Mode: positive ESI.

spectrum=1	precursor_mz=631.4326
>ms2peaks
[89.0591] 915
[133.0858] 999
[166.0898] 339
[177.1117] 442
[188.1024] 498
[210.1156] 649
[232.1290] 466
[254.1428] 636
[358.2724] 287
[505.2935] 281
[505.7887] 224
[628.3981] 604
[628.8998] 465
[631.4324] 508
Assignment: Small ions: 89.0591 C4H9O2+. Commonly read as 89.0591 (polyethylene glycol unit), though other structures fit. Retention time: 479 s.

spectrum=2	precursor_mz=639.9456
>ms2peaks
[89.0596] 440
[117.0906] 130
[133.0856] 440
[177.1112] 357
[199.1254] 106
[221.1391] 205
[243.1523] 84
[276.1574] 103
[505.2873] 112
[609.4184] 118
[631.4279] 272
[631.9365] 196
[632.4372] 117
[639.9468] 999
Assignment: Small ions: 117.0906 C6H13O2+, 89.0596 C4H9O2+. Commonly read as 89.0596 (polyethylene glycol unit), though other structures fit. Retention time: 479 s.

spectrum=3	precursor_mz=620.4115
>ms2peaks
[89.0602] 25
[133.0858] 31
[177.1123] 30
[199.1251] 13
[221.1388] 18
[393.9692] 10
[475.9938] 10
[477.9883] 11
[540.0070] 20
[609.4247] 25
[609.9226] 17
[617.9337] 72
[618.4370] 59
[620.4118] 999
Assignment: Small ions: 89.0602 C4H9O2+. Commonly read as 89.0602 (polyethylene glycol unit), though other structures fit. Retention time: 480 s.

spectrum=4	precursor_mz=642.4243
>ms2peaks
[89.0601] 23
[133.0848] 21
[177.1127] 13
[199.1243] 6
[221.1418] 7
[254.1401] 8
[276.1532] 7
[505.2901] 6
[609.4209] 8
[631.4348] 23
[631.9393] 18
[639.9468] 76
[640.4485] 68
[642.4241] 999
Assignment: Small ions: 89.0601 C4H9O2+. Commonly read as 89.0601 (polyethylene glycol unit), though other structures fit. Retention time: 480 s.

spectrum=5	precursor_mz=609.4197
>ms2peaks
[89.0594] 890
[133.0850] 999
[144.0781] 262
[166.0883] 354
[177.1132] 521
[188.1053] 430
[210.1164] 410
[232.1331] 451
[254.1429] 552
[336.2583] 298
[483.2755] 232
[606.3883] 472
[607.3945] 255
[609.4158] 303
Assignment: Small ions: 89.0594 C4H9O2+. Commonly read as 89.0594 (polyethylene glycol unit), though other structures fit. Retention time: 480 s.

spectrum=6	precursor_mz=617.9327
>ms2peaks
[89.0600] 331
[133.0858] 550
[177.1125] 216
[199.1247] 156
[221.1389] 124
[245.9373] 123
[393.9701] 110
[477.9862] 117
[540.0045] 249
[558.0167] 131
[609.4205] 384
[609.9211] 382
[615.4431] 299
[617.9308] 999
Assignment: Reads as inorganic or metal-containing ion. This scan alone may not settle the call. Retention time: 480 s.

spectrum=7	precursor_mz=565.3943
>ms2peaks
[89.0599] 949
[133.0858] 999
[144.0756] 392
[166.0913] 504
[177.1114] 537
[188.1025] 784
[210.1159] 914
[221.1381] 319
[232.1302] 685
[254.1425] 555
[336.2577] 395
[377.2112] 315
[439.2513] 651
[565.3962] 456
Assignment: Small ions: 89.0599 C4H9O2+. Commonly read as 89.0599 (polyethylene glycol unit), though other structures fit. Retention time: 482 s.

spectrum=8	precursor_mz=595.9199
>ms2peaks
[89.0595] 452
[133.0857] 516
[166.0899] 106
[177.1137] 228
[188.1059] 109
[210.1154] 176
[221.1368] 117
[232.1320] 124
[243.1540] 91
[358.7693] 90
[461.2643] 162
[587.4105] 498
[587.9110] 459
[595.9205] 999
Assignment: Small ions: 89.0595 C4H9O2+. Commonly read as 89.0595 (polyethylene glycol unit), though other structures fit. Retention time: 482 s.

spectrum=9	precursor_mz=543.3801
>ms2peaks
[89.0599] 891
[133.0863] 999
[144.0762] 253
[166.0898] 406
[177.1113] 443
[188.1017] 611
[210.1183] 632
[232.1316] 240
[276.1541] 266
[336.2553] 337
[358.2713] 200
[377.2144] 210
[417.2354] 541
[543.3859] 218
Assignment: Small ions: 144.0762 C5H10N3O2+, 89.0599 C4H9O2+. Commonly read as 89.0599 (polyethylene glycol unit), though other structures fit. Retention time: 483 s.

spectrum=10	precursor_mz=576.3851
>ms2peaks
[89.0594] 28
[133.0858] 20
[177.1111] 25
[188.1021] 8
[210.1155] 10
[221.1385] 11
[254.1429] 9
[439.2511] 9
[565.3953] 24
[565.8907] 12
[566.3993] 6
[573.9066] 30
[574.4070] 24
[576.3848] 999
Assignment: Small ions: 89.0594 C4H9O2+. Commonly read as 89.0594 (polyethylene glycol unit), though other structures fit. Retention time: 483 s.

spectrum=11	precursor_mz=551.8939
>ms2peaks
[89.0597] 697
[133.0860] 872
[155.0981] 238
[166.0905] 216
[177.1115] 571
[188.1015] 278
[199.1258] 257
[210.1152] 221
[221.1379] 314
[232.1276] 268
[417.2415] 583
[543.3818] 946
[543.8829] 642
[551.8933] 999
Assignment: Small ions: 89.0597 C4H9O2+. Commonly read as 89.0597 (polyethylene glycol unit), though other structures fit. Retention time: 484 s.

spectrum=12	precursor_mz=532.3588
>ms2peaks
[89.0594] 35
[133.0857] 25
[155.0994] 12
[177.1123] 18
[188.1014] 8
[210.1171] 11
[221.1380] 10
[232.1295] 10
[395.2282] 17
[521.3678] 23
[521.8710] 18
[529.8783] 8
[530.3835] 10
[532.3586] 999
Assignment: Small ions: 89.0594 C4H9O2+. Commonly read as 89.0594 (polyethylene glycol unit), though other structures fit. Retention time: 485 s.

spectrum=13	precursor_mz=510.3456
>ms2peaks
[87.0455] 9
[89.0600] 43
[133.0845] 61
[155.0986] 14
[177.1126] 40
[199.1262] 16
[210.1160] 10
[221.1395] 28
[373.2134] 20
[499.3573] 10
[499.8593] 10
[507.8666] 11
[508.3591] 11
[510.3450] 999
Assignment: Best ion formula, uncertain: C25H54NO5P2+. This scan alone may not settle the call. Retention time: 485 s.

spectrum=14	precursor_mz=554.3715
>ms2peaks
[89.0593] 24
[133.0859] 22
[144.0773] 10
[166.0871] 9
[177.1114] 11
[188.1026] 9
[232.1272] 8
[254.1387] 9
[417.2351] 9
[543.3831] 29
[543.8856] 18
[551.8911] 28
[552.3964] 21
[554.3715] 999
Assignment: Small ions: 89.0593 C4H9O2+. Commonly read as 89.0593 (polyethylene glycol unit), though other structures fit. Retention time: 485 s.

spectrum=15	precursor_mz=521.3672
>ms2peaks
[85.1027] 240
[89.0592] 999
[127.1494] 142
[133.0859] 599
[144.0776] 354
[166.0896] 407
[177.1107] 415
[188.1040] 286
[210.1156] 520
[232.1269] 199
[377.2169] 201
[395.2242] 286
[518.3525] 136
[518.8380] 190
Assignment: Small ions: 89.0592 C4H9O2+. Commonly read as 89.0592 (polyethylene glycol unit), though other structures fit. Retention time: 485 s.

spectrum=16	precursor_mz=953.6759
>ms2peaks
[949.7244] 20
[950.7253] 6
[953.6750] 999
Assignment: Best ion formula, uncertain: C48H98NaO16+. Another ion of the same compound would help confirm this. Retention time: 487 s.

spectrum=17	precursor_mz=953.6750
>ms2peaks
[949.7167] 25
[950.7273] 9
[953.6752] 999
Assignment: Best ion formula, uncertain: C48H98NaO16+. Another ion of the same compound would help confirm this. Retention time: 488 s.

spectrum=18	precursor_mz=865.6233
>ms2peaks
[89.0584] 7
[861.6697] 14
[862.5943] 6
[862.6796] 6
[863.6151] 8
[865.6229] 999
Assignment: Best ion formula, uncertain: C44H90NaO14+. Another ion of the same compound would help confirm this. Retention time: 488 s.

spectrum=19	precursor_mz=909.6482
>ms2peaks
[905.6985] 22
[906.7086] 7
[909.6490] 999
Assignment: Best ion formula, uncertain: C46H94NaO15+. Another ion of the same compound would help confirm this. Retention time: 489 s.

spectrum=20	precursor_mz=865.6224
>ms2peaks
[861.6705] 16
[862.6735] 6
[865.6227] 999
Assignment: Best ion formula, uncertain: C44H90NaO14+. Another ion of the same compound would help confirm this. Retention time: 489 s.

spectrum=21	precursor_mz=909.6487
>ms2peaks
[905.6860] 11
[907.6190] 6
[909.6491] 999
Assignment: Best ion formula, uncertain: C46H94NaO15+. Another ion of the same compound would help confirm this. Retention time: 489 s.

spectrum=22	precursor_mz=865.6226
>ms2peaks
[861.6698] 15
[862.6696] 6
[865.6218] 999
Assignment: Best ion formula, uncertain: C44H90NaO14+. Another ion of the same compound would help confirm this. Retention time: 490 s.

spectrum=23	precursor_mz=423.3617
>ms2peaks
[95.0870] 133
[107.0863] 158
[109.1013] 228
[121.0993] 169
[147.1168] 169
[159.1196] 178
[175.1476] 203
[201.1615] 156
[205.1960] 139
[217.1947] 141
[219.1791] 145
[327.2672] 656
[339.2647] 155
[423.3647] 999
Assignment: Small ions: 147.1168 C11H15+, 109.1013 C8H13+. Formula candidates: C30H47O+ 0.39. Retention time: 490 s.

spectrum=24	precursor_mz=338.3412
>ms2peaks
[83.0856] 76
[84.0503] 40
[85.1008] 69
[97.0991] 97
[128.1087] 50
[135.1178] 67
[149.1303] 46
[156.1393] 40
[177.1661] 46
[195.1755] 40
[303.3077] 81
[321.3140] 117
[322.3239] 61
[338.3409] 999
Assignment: Composition C22H44NO+; not identified further. Retention time: 492 s.

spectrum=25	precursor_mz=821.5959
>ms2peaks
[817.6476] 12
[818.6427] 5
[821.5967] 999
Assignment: Best ion formula, uncertain: C42H86NaO13+. Another ion of the same compound would help confirm this. Retention time: 492 s.

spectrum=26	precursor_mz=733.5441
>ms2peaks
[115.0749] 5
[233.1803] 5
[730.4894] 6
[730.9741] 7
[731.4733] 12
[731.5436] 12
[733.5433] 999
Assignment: Best ion formula, uncertain: C38H78NaO11+. Another ion of the same compound would help confirm this. Retention time: 492 s.

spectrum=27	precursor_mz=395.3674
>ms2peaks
[81.0701] 60 C6H9+
[97.1011] 32 C7H13+
[109.1003] 30 C8H13+
[131.0821] 28
[133.1013] 80
[145.1007] 115 C11H13+
[147.1159] 68 C11H15+
[159.1170] 125 C12H15+
[161.1304] 34
[173.1304] 41
[199.1471] 38 C15H19+ (C14H28 lost)
[241.1965] 28
[255.2111] 37 C19H27+ (C10H20 lost)
[395.3675] 999 precursor
Assignment: Best ion formula, uncertain: C29H47+. Likely class: Steroids and steroid derivatives. Retention time: 493 s.
Possible structures (probability): 0.19 Ikshusterol, CCC(CCC(C)C1CCC2C3C(O)C=C4CC(O)CCC4(C)C3CCC12C)C(C)C as [M+H-2H2O]+; 0.04 Stigmast-4-ene-3,6-diol, CCC(CCC(C)C1CCC2C3CC(O)C4=CC(O)CCC4(C)C3CCC12C)C(C)C as [M+H-2H2O]+; 0.04 CCC(CCC(C)C1CCC2C3C=CC4=CC=CCC4(C)C3CCC12C)C(C)C as [M+H]+; 0.73 none of these

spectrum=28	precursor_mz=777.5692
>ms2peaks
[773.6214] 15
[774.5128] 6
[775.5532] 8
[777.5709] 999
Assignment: Best ion formula, uncertain: C40H82NaO12+. Another ion of the same compound would help confirm this. Retention time: 493 s.

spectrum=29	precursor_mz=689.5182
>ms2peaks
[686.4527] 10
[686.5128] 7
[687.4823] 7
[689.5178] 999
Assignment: Best ion formula, uncertain: C36H74NaO10+. Another ion of the same compound would help confirm this. Retention time: 495 s.
